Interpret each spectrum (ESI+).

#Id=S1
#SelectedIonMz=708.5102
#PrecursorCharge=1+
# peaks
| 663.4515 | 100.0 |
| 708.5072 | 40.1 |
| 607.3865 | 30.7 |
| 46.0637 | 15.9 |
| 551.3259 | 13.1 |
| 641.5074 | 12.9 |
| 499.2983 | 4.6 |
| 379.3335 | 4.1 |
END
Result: Precursor loses C2H7N to 663.4515. Candidate ion formulas, none certain: C44H71NO4P+ (60% of fragment height). Retention time: 16.3 min.

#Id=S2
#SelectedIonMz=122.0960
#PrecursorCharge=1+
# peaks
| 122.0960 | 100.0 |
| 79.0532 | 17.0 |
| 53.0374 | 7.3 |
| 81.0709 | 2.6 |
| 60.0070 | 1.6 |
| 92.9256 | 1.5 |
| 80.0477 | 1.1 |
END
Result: Ion formula C8H12N+; adduct and structure open. Likely class: Pyridines and derivatives. This scan alone may not settle the call. Confidence 0.96. Retention time: 16.0 min.
Peak formulas, by exact mass: 122.0960: C8H12N+ (precursor); 79.0532: C6H7+

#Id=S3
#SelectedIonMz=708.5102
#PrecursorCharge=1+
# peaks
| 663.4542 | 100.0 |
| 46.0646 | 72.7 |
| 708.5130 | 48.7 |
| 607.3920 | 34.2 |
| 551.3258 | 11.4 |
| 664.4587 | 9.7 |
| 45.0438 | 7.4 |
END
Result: Precursor loses C2H7N to 663.4542. Small ions: 46.0646 C2H8N+. Retention time: 16.2 min.

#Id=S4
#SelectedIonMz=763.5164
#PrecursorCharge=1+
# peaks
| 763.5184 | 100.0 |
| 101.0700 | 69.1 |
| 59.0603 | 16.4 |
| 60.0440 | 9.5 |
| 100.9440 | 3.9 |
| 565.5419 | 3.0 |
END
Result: Small ions: 101.0700 C4H9N2O+, 60.0440 C2H6NO+, 59.0603 C2H7N2+. Retention time: 16.8 min.

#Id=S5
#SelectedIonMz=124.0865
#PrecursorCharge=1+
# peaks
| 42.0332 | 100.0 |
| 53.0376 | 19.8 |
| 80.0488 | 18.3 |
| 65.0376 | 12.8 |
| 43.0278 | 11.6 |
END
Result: Ion C6H10N3+, likely [M+H]+ of C6H9N3; structure open. Confidence 0.77. Retention time: 15.8 min.
Chance of each structure for C6H9N3 [M+H]+: 2,4,6-trimethyl-1,3,5-triazine, Cc1nc(C)nc(C)n1, p=0.22; something else, p=0.78
Peak formulas, by exact mass: 80.0488: C5H6N+; 65.0376: C5H5+; 53.0376: C4H5+; 42.0332: C2H4N+

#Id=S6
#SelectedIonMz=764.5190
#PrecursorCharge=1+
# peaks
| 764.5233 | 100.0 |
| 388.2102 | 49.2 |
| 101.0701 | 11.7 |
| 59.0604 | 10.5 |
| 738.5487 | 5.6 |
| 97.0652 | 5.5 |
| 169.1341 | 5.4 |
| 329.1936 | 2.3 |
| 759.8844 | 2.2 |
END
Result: Small ions: 169.1341 C9H17N2O+, 101.0701 C4H9N2O+, 97.0652 C6H9O+, 59.0604 C2H7N2+. Retention time: 16.5 min.

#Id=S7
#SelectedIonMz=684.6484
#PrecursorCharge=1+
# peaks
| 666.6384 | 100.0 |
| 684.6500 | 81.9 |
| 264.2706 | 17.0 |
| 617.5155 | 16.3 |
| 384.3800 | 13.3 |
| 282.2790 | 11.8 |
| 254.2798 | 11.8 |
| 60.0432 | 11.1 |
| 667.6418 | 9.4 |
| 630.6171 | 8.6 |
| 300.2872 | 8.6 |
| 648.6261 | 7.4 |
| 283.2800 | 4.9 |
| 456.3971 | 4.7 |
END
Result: Ion C42H86NO5+, likely [M+H]+ of C42H85NO5; structure open. This scan alone may not settle the call. Confidence 0.91. Retention time: 16.4 min.
Peak formulas, by exact mass: 684.6500: C42H86NO5+ (precursor); 666.6384: C42H84NO4+; 648.6261: C42H82NO3+; 630.6171: C42H80NO2+; 300.2872: C18H38NO2+; 282.2790: C18H36NO+

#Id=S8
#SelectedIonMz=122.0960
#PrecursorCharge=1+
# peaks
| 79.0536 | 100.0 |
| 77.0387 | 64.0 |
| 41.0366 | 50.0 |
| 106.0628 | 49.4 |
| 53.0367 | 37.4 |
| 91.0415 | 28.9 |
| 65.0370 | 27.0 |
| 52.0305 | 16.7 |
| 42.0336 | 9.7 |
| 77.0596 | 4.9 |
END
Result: Ion formula C8H12N+; adduct and structure open. This scan alone may not settle the call. Retention time: 16.0 min.

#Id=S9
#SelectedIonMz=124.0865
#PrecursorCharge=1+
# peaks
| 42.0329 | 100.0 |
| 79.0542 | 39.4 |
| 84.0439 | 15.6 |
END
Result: Ion C6H10N3+, likely [M+H]+ of C6H9N3; structure open. Confidence 0.77. Retention time: 15.9 min.
Chance of each structure for C6H9N3 [M+H]+: benzene-1,3,5-triamine, Nc1cc(N)cc(N)c1, p=0.30; something else, p=0.70
Peak formulas, by exact mass: 42.0329: C2H4N+

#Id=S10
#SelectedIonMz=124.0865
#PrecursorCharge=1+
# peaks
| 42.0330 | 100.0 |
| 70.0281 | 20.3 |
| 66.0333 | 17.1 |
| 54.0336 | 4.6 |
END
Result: Ion C6H10N3+, likely [M+H]+ of C6H9N3; structure open. Confidence 0.83. Retention time: 15.7 min.
Chance of each structure for C6H9N3 [M+H]+: 3,5-Dimethylpyrazin-2-amine, Cc1cnc(N)c(C)n1, p=0.11; something else, p=0.89
Peak formulas, by exact mass: 66.0333: C4H4N+; 54.0336: C3H4N+; 42.0330: C2H4N+

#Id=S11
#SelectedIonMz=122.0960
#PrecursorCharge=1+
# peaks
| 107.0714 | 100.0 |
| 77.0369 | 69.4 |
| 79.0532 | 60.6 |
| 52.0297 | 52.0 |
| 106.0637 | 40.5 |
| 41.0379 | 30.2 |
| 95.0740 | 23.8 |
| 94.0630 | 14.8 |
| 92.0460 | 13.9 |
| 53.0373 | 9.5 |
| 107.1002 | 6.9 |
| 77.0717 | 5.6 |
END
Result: Ion formula C8H12N+; adduct and structure open. This scan alone may not settle the call. Retention time: 15.7 min.

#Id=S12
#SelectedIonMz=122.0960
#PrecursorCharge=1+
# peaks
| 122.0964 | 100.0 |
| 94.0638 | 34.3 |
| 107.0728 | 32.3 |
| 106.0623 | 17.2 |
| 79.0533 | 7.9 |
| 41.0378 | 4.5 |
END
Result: Ion C8H12N+, likely [M+H]+ of C8H11N; structure open. Retention time: 16.6 min.

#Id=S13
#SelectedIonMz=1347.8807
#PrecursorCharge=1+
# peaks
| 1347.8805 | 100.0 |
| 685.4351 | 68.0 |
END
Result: Ion formula C84H126NaO8P2+; adduct and structure open. This ion alone may not settle the call. Retention time: 16.3 min.

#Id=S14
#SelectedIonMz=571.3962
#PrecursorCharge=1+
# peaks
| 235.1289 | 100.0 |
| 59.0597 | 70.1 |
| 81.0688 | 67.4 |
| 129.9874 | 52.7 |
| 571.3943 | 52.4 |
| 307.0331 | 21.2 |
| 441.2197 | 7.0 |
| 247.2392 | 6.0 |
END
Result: Tentative composition C33H56NaO6+. Retention time: 16.1 min.
Peak formulas, by exact mass: 571.3943: C33H56NaO6+ (precursor); 235.1289: C12H20NaO3+; 81.0688: C6H9+

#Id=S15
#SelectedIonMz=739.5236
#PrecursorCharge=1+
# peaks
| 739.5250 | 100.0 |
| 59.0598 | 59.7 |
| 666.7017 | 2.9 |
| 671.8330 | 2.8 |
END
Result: Tentative composition C44H71N2O7+. This ion alone may not settle the call. Confidence 0.60. Retention time: 15.9 min.
Peak formulas, by exact mass: 739.5250: C44H71N2O7+ (precursor); 59.0598: C2H7N2+

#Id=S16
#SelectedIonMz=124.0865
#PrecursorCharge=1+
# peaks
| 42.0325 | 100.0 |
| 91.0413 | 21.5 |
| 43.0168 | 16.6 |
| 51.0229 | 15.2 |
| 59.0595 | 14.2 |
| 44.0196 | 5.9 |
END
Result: Ion C6H10N3+, likely [M+H]+ of C6H9N3; structure open. Retention time: 16.0 min.

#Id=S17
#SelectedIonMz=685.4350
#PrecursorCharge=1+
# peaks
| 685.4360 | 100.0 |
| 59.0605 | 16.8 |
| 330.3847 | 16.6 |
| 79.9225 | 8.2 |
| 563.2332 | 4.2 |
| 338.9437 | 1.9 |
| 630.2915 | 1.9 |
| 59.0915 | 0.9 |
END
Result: Tentative composition C42H63NaO4P+. This ion alone may not settle the call. Retention time: 16.7 min.

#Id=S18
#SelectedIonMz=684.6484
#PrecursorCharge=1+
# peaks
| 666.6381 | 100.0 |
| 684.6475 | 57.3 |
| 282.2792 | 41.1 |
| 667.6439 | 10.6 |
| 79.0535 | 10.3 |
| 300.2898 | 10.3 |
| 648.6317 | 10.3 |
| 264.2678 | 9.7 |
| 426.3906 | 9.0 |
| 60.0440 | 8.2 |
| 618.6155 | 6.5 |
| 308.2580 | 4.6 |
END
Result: A weak lead: Cer 42:0;O4, C42H85NO5, [M+H]+. Confidence 0.55. Retention time: 16.4 min.
Peak formulas, by exact mass: 684.6475: C42H86NO5+ (precursor); 666.6381: C42H84NO4+; 618.6155: C41H80NO2+; 426.3906: C26H52NO3+; 308.2580: C19H34NO2+; 300.2898: C18H38NO2+; 282.2792: C18H36NO+; 264.2678: C18H34N+; 79.0535: C6H7+; 60.0440: C2H6NO+

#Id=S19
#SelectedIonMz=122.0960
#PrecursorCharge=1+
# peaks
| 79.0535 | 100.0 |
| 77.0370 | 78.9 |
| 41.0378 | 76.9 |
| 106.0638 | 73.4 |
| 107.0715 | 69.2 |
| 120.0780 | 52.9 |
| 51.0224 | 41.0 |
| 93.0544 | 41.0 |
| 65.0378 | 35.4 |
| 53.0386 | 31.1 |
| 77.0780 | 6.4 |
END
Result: Ion formula C8H12N+; adduct and structure open. This scan alone may not settle the call. Retention time: 15.9 min.

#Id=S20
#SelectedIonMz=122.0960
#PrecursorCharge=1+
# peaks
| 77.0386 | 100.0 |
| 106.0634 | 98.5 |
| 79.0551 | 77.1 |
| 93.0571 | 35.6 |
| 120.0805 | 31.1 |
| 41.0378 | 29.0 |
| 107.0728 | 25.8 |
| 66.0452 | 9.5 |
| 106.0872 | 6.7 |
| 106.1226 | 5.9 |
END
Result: Ion C8H12N+, likely [M+H]+ of C8H11N; structure open. Retention time: 16.6 min.

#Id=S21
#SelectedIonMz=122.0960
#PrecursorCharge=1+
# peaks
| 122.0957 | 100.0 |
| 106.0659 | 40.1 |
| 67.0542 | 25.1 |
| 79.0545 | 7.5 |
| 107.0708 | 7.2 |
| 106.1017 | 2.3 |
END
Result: Ion formula C8H12N+; adduct and structure open. Retention time: 16.6 min.

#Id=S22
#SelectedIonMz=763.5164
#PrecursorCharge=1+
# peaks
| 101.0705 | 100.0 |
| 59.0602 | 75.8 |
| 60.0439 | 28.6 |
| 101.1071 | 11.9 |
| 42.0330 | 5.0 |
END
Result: Small ions: 101.1071 C5H13N2+, 101.0705 C4H9N2O+, 60.0439 C2H6NO+, 59.0602 C2H7N2+, 42.0330 C2H4N+. Retention time: 16.8 min.

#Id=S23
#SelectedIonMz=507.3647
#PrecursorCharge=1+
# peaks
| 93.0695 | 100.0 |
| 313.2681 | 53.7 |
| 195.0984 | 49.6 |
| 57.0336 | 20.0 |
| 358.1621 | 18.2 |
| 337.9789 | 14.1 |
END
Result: Tentative composition C28H52NaO6+. Retention time: 16.4 min.
Peak formulas, by exact mass: 195.0984: C9H16NaO3+; 93.0695: C7H9+; 57.0336: C3H5O+

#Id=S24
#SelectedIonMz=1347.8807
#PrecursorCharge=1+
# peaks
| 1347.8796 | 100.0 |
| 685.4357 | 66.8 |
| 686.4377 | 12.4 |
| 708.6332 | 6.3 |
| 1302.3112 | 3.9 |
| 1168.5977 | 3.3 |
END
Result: Tentative composition C84H126NaO8P2+. This ion alone may not settle the call. Retention time: 16.3 min.

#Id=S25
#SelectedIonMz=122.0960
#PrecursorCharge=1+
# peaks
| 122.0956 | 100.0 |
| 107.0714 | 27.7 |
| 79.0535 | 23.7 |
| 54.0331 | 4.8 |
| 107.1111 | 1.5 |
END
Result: Ion C8H12N+, likely [M+H]+ of C8H11N; structure open. Confidence 0.98. Retention time: 15.9 min.
Chance of each structure for C8H11N [M+H]+: 2,5-Xylidine, Cc1ccc(C)c(N)c1, p=0.33; 3,4-Dimethylaniline, Cc1ccc(N)cc1C, p=0.15; 2,4-Dimethylaniline, Cc1ccc(N)c(C)c1, p=0.10; 2,4,6-Trimethylpyridine, Cc1cc(C)nc(C)c1, p=0.09; something else, p=0.33
Peak formulas, by exact mass: 122.0956: C8H12N+ (precursor); 79.0535: C6H7+; 54.0331: C3H4N+

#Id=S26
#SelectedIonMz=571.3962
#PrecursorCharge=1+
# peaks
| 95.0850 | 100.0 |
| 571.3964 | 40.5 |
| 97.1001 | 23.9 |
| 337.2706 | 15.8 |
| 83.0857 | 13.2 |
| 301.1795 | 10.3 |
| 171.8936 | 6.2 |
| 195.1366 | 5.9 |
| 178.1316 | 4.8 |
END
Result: Tentative composition C33H56NaO6+. Retention time: 16.1 min.
Peak formulas, by exact mass: 571.3964: C33H56NaO6+ (precursor); 337.2706: C19H38NaO3+; 301.1795: C19H25O3+; 195.1366: C12H19O2+; 97.1001: C7H13+; 95.0850: C7H11+; 83.0857: C6H11+

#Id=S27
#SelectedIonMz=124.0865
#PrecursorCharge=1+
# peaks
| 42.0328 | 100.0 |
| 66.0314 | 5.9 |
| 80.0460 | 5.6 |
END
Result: Ion C6H10N3+, likely [M+H]+ of C6H9N3; structure open. Confidence 0.78. Retention time: 15.9 min.
Chance of each structure for C6H9N3 [M+H]+: 2-amino-4,6-dimethylpyrimidine, Cc1cc(C)nc(N)n1, p=0.18; 2,5-dimethylpyrimidin-4-amine, Cc1ncc(C)c(N)n1, p=0.04; 3,5-Dimethylpyrazin-2-amine, Cc1cnc(N)c(C)n1, p=0.04; something else, p=0.74
Peak formulas, by exact mass: 42.0328: C2H4N+

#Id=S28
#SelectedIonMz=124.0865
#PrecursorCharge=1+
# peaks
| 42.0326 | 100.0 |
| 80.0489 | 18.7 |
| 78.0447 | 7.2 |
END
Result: Ion formula C6H10N3+; adduct and structure open. This scan alone may not settle the call. Retention time: 16.5 min.

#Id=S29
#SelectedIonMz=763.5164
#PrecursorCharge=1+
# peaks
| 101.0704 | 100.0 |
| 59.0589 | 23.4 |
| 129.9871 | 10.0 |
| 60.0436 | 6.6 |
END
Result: Small ions: 101.0704 C4H9N2O+, 60.0436 C2H6NO+. Retention time: 16.7 min.

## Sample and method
Organism: Aspergillus section Flavi
Acquired on: Agilent Quadrupole Time-of-Flight LC/MS
Study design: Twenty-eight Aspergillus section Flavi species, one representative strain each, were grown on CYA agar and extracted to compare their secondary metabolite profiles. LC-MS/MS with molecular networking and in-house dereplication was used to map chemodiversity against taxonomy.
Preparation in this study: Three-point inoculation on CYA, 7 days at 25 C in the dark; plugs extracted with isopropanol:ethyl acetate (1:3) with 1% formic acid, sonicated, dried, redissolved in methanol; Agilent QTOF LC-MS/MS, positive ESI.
This injection: material: agar culture plugs; medium: Czapek yeast agar (CYA); time: 7 days; extract: isopropanol:ethyl acetate (1:3) with 1% formic acid
Title: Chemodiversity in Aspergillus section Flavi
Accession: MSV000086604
